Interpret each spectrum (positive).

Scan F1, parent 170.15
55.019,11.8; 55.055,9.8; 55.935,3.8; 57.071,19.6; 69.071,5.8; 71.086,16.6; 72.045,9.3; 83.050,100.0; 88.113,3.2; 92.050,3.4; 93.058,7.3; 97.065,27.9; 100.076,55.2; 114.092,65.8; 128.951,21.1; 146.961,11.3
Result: Unknown. Retention time: 183 s.

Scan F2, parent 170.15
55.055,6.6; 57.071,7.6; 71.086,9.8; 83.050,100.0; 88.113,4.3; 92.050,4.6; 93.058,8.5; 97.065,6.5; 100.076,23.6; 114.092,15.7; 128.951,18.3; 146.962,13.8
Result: No confident match or formula. Retention time: 185 s.

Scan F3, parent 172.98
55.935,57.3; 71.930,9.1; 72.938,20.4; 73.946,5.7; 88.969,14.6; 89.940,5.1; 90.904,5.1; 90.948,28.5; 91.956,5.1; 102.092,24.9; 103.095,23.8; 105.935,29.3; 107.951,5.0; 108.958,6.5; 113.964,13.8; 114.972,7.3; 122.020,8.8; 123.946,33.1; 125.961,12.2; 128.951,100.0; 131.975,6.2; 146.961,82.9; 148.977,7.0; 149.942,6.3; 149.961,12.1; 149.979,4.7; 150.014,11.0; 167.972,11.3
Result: Reads as inorganic or metal-containing ion. Estimated probability 0.80. Retention time: 181 s.

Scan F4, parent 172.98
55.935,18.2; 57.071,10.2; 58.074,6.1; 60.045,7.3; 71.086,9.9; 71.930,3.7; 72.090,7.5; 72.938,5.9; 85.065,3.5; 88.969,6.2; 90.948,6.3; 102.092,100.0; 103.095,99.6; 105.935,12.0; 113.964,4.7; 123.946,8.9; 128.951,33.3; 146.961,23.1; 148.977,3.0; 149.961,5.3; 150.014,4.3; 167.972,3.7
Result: Reads as inorganic or metal-containing ion. Estimated probability 0.80. Retention time: 184 s.

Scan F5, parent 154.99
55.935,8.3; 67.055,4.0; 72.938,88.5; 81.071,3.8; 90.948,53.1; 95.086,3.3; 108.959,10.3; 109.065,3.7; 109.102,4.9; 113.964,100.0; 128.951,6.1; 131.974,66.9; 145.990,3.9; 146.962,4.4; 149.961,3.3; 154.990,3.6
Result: Reads as inorganic or metal-containing ion. Estimated probability 0.80. Retention time: 182 s.

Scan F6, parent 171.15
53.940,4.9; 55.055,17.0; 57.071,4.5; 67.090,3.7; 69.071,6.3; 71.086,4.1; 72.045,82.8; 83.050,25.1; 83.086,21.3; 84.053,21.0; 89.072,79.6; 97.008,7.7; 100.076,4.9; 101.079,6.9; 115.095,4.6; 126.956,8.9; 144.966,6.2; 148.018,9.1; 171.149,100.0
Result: Low-mass fragments fit 100.076 C5H10NO+, 89.072 C3H9N2O+, 83.086 C6H11+, 83.050 C5H7O+. Retention time: 185 s.

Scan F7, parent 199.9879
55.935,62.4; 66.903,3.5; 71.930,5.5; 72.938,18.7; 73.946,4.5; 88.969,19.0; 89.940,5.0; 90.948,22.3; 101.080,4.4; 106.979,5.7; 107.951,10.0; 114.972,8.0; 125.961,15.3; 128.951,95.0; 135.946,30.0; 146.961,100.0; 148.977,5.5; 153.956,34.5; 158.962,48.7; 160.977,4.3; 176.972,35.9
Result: Reads as inorganic or metal-containing ion. Estimated probability 0.80. Retention time: 182 s.

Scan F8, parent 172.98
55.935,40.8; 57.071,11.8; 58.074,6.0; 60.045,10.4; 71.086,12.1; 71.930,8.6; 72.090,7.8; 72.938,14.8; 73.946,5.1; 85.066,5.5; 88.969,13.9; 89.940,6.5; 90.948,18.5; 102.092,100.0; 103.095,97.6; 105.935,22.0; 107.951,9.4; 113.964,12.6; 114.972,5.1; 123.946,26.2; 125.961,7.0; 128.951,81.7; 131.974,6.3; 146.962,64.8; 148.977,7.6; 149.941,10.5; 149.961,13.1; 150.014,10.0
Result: Reads as inorganic or metal-containing ion. Estimated probability 0.80. Retention time: 186 s.

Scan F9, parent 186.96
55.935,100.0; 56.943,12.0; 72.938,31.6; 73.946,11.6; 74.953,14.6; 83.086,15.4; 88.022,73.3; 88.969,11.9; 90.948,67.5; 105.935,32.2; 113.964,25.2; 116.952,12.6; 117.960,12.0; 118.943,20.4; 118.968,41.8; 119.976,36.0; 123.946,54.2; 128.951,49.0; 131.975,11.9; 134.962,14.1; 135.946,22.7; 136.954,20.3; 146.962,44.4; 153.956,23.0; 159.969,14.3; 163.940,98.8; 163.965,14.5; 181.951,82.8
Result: Reads as inorganic or metal-containing ion. Estimated probability 0.80. Retention time: 184 s.

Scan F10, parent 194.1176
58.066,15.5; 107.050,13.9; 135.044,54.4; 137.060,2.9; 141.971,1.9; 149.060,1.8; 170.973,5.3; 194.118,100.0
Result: Low-mass fragments fit 107.050 C7H7O+. Retention time: 186 s.

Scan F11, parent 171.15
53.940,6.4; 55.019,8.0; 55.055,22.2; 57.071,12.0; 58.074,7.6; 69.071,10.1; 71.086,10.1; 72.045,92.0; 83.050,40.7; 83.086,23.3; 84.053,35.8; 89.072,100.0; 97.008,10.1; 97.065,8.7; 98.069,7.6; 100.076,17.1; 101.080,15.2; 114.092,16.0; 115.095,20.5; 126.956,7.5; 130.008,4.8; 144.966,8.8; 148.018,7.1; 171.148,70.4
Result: Low-mass fragments fit 114.092 C6H12NO+, 100.076 C5H10NO+, 97.065 C6H9O+, 89.072 C3H9N2O+. Retention time: 183 s.

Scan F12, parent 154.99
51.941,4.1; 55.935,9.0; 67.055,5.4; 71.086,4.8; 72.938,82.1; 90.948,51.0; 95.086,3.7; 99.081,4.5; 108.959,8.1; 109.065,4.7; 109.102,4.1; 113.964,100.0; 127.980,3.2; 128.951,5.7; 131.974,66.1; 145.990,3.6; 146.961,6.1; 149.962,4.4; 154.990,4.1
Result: Reads as inorganic or metal-containing ion. Estimated probability 0.80. Retention time: 184 s.

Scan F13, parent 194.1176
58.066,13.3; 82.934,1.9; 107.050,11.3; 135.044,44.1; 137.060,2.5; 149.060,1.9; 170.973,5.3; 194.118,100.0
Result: Low-mass fragments fit 107.050 C7H7O+. Retention time: 182 s.

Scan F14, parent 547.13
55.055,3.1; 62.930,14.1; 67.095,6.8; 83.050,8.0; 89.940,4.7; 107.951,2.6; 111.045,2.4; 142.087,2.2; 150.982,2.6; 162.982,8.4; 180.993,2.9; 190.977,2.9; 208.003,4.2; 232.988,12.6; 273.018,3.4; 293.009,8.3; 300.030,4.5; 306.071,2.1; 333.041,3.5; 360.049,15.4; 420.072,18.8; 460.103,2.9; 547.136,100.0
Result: Low-mass fragments fit 142.087 C7H12NO2+, 111.045 C6H7O2+. Retention time: 182 s.

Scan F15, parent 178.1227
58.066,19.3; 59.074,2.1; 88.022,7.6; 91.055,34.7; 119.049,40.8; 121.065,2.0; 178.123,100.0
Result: Low-mass fragments fit 91.055 C7H7+. Retention time: 181 s.

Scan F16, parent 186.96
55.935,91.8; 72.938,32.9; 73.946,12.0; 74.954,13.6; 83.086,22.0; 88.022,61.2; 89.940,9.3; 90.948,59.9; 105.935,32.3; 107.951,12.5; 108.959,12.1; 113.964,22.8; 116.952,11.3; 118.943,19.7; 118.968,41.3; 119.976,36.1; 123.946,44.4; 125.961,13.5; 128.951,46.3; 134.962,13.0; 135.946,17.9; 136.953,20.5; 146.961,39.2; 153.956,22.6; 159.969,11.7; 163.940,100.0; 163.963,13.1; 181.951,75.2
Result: Reads as inorganic or metal-containing ion. Estimated probability 0.80. Retention time: 182 s.

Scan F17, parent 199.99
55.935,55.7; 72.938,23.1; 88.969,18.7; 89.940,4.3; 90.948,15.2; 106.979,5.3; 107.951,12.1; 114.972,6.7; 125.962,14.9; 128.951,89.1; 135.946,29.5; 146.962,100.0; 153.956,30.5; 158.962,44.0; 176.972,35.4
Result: Reads as inorganic or metal-containing ion. Estimated probability 0.80. Retention time: 185 s.

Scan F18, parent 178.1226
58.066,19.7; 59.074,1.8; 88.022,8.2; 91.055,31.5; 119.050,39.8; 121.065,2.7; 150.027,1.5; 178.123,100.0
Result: Low-mass fragments fit 121.065 C8H9O+, 91.055 C7H7+. Retention time: 186 s.

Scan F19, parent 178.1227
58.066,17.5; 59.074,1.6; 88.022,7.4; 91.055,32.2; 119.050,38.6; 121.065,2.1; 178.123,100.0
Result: Low-mass fragments fit 121.065 C8H9O+, 91.055 C7H7+. Retention time: 183 s.

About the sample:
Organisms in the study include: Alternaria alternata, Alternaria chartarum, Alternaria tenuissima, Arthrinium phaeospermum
Mass spectrometer: Q Exactive Plus
Preparation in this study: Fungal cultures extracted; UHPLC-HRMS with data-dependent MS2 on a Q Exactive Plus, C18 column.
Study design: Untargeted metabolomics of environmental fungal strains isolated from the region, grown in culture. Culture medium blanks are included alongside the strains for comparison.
Method: UHPLC-HRMS ddMS2 C18 Q Exactive Plus
Title: environmental fungi dataset 01
Keywords: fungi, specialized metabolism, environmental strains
